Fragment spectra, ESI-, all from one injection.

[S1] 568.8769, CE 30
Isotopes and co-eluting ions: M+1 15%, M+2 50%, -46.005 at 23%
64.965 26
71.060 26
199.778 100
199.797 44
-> Likely inorganic or metal-containing ion. It comes off at 1.0 min.

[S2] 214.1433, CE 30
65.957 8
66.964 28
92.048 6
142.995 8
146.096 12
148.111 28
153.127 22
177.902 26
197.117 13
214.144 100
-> Best ion formula, uncertain: C11H20NO3-. It comes off at 1.5 min.
Fragment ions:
- 214.144 C11H20NO3- precursor
- 197.117 C11H17O3- (NH3 lost)
- 153.127 C10H17O- (CH3NO2 lost)
- 148.111 C10H14N- (CH6O3 lost)
- 146.096 C10H12N- (CH8O3 lost)
- 92.048 C6H6N-

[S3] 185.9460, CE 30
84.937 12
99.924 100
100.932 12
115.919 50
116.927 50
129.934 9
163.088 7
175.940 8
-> Likely inorganic or metal-containing ion. The spectrum may be mixed. It comes off at 3.3 min.

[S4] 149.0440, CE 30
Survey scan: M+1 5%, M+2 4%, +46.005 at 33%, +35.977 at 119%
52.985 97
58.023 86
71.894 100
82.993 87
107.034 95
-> Best ion formula, uncertain: C5H9O5-. Some main peaks are unassigned, so the spectrum may be mixed. It comes off at 4.4 min.

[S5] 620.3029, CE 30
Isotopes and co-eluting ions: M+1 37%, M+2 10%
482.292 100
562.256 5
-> Best ion formula, uncertain: C25H51NO14P-. It comes off at 5.8 min.
Fragment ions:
- 562.256 C22H45NO13P- (C3H6O lost)
- 482.292 C22H44NO10-

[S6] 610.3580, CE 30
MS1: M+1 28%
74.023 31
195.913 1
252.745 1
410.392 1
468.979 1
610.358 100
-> C32H52NO10-; most likely C32H53NO10 as [M-H]-. No structure assigned. It comes off at 7.0 min.
Fragment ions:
- 610.358 C32H52NO10- precursor
- 74.023 C2H4NO2-
Chance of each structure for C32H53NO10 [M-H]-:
- CC(CCC(=O)NCC(=O)O)C1CCC2C3CCC4CC(OC5OC(CO)C(O)C(O)C5O)CCC4(C)C3CC(O)C12C 42%
- none of these 58%

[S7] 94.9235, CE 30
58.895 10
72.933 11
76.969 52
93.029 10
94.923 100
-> Likely inorganic or metal-containing ion. It comes off at 7.0 min.

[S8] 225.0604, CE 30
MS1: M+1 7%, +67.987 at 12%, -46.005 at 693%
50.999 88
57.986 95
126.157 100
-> Best ion formula, uncertain: C7H13O8-. Some main peaks are unassigned, so the spectrum may be mixed. It comes off at 7.5 min.

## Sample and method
Acquired on: Thermo Q Exactive Plus Orbitrap
Study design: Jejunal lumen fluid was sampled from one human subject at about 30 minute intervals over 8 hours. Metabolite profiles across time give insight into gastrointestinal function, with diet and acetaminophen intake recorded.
Run type: pooled QC
Method: HILIC, negative mode
Run details: material: Jejunum
Project: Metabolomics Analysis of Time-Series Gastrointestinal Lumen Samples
